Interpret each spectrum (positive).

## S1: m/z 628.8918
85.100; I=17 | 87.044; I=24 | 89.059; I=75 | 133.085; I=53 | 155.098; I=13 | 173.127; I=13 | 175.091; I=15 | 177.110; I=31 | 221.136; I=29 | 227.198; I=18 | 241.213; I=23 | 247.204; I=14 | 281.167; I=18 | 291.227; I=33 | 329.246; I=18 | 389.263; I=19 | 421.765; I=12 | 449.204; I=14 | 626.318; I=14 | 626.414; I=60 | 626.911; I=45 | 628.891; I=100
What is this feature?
Small ions: 89.059 C4H9O2+, 87.044 C4H7O2+, 85.100 C6H13+. Possible markers: 89.059 (polyethylene glycol unit). Retention time: 392 s.

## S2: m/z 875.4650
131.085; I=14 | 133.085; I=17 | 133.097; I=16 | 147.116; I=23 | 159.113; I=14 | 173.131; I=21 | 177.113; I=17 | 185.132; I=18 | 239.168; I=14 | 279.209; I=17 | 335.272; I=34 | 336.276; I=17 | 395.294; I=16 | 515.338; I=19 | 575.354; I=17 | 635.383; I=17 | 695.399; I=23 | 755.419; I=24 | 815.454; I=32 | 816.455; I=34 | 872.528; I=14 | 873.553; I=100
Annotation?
Ion formula probably C43H71O18+. Another ion of the same compound would help confirm this. Retention time: 391 s.

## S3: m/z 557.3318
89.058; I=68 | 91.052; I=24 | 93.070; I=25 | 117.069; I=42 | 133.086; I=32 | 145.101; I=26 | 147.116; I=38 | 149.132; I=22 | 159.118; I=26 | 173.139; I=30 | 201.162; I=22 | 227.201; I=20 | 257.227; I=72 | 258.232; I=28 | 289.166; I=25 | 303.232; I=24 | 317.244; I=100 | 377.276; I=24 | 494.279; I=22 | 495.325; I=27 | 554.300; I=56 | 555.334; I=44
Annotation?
Ion formula probably C29H49O10+. Retention time: 392 s.

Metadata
MS platform: maXis
Study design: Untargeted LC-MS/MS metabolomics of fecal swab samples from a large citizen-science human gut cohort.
Run type: blank
Data set: AmericanGut3K dataset
Accession: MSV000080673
